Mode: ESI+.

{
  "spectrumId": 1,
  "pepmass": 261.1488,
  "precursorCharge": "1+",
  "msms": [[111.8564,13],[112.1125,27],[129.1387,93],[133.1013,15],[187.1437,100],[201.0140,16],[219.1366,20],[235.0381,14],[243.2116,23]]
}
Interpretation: Small ions: 133.1013 C10H13+, 129.1387 C7H17N2+, 112.1125 C7H14N+. No confident formula. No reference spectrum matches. RT = 30.5 min

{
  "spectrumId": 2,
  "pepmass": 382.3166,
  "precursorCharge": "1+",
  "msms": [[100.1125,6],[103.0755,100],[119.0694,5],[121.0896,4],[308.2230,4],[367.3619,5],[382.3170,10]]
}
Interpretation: Small ions: 103.0755 C5H11O2+, 100.1125 C6H14N+. No confident formula. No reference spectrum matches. RT = 32.3 min

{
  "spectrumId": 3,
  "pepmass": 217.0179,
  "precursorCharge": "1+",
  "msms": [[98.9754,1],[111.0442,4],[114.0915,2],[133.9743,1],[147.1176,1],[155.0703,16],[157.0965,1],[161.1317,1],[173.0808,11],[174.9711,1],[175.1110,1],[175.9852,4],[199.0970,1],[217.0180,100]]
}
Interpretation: Small ions: 111.0442 C6H7O2+. No confident formula. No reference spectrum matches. RT = 30.3 min

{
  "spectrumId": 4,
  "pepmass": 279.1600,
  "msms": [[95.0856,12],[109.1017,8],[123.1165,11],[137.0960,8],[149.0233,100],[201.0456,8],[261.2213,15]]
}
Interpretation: Likely formula C16H22O4 ([M+H]+, ion C16H23O4+). Class: Benzene and substituted derivatives. RT = 33.1 min.
Chance of each structure for C16H22O4 [M+H]+: Dibutyl phthalate, CCCCOC(=O)c1ccccc1C(=O)OCCCC 0.30; Diisobutyl phthalate, CC(C)COC(=O)c1ccccc1C(=O)OCC(C)C 0.07; MEHP, CCCCC(CC)COC(=O)c1ccccc1C(=O)O 0.05; other 0.58

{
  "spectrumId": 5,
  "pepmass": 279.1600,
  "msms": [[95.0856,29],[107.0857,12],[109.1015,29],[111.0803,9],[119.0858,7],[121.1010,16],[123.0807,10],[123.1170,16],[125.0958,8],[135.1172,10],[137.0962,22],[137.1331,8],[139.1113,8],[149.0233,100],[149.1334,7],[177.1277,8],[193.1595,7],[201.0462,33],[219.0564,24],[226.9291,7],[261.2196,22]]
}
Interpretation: Likely formula C16H22O4 ([M+H]+, ion C16H23O4+). Class: Benzene and substituted derivatives. RT = 30.6 min.
Chance of each structure for C16H22O4 [M+H]+: Dibutyl phthalate, CCCCOC(=O)c1ccccc1C(=O)OCCCC 0.30; Diisobutyl phthalate, CC(C)COC(=O)c1ccccc1C(=O)OCC(C)C 0.07; other 0.63

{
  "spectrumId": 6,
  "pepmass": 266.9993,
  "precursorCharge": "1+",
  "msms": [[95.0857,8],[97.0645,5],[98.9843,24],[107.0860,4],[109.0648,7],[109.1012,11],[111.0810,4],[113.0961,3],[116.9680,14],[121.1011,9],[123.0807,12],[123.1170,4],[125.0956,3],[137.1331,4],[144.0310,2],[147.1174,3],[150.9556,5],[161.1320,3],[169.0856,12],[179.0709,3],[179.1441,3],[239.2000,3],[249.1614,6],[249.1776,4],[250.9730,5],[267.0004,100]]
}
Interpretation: No confident formula. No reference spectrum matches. RT = 32.7 min

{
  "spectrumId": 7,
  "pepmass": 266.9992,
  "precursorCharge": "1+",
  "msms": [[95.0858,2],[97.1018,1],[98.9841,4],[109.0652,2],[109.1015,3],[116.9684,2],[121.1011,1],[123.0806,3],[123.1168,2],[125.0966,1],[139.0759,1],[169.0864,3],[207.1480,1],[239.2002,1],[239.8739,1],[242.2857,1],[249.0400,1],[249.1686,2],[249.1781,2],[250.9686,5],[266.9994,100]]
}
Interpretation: No confident formula. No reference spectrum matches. RT = 31.6 min

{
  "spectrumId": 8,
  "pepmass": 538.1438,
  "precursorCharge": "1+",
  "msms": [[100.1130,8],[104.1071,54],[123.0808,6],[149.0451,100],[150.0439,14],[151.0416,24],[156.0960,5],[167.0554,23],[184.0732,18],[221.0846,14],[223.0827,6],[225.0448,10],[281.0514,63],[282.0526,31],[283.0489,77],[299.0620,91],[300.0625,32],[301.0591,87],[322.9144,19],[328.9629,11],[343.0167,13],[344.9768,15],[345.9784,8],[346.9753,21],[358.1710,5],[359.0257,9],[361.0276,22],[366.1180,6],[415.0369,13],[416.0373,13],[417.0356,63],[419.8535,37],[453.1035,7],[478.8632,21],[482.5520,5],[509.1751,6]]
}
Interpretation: Small ions: 123.0808 C8H11O+, 104.1071 C5H14NO+, 100.1130 C6H14N+. Commonly read as 104.1071 (choline), though other structures fit. No confident formula. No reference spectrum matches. RT = 34.2 min

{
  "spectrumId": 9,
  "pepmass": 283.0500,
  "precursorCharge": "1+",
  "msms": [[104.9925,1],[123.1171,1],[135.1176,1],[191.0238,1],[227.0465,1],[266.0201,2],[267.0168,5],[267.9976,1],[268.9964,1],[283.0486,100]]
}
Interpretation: No confident formula. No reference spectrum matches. RT = 32.1 min

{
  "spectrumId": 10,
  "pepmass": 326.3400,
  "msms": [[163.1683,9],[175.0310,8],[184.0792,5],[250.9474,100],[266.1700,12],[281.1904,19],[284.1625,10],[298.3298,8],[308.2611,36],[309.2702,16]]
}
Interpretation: Best ion formula, uncertain: C21H44NO+. This scan alone may not settle the call. Some main peaks are unassigned, so the spectrum may be mixed. RT = 31.2 min

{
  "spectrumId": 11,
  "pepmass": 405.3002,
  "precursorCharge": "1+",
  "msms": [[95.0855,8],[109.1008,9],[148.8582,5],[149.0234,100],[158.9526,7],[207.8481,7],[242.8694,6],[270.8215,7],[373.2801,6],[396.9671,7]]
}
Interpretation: Best ion formula, uncertain: C25H41O4+. This scan alone may not settle the call. RT = 32.0 min

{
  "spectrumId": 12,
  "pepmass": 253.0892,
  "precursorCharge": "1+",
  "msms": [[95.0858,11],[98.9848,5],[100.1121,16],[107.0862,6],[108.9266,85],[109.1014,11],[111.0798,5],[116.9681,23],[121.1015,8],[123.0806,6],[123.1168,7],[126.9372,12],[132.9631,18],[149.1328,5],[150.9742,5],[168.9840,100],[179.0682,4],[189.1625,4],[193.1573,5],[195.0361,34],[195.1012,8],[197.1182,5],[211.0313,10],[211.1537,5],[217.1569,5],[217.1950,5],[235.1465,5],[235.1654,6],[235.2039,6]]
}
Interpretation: Small ions: 123.1168 C9H15+, 123.0806 C8H11O+, 121.1015 C9H13+, 109.1014 C8H13+, 95.0858 C7H11+. No confident formula. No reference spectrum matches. RT = 30.2 min

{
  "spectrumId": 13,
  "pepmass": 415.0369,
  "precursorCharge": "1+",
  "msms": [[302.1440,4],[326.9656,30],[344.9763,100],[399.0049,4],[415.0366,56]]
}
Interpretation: Reads as inorganic or metal-containing ion. RT = 31.3 min

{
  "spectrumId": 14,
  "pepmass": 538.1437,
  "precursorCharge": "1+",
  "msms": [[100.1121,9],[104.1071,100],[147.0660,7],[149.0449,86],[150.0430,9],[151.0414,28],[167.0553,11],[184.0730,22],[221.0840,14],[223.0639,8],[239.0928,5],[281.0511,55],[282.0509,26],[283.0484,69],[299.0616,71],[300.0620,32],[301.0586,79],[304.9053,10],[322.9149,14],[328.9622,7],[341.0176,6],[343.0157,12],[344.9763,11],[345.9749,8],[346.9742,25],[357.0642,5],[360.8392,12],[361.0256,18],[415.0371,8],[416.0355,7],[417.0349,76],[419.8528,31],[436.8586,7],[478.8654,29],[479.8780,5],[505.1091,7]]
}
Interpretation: Small ions: 104.1071 C5H14NO+, 100.1121 C6H14N+. Commonly read as 104.1071 (choline), though other structures fit. No confident formula. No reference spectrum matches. RT = 31.7 min

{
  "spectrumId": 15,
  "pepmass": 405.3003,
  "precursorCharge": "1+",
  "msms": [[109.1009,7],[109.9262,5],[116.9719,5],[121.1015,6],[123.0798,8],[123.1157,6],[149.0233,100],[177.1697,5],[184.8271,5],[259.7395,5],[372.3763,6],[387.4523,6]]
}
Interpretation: Best ion formula, uncertain: C25H41O4+. This scan alone may not settle the call. RT = 33.1 min.
Chance of each structure for C25H40O4 [M+H]+: 2-(5-ethyl-13-methyltetradecan-7-yl)oxycarbonylbenzoic acid, CCCCC(CC)CC(CCCCCC(C)C)OC(=O)c1ccccc1C(=O)O 0.09; 2-(3,14-dimethylpentadecan-4-yloxycarbonyl)benzoic acid, CCC(C)C(CCCCCCCCCC(C)C)OC(=O)c1ccccc1C(=O)O 0.06; 2-(3-methylhexadecan-4-yloxycarbonyl)benzoic acid, CCCCCCCCCCCCC(OC(=O)c1ccccc1C(=O)O)C(C)CC 0.04; 2-(2,14-dimethylpentadecan-8-yloxycarbonyl)benzoic acid, CC(C)CCCCCC(CCCCCC(C)C)OC(=O)c1ccccc1C(=O)O 0.03; 2-(2,14-dimethylpentadecan-4-yloxycarbonyl)benzoic acid, CC(C)CCCCCCCCCC(CC(C)C)OC(=O)c1ccccc1C(=O)O 0.03; other 0.75

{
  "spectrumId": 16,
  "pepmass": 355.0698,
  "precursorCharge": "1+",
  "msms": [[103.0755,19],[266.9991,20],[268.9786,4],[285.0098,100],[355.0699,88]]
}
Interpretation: Reads as siloxane background ion. RT = 31.5 min

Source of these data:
Source: Mus musculus
Acquired on: LTQ Orbitrap Velos
Study design: Mouse lungs were collected after infection with wild-type H7N9 influenza virus, mutant H7N9 viruses or mock inoculum. Lipidomics was measured at 1, 2, 4 and 7 days post infection to follow the host lipid response over time.
Time: 1 days
Method: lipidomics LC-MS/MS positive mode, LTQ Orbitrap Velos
Material: lung
Study: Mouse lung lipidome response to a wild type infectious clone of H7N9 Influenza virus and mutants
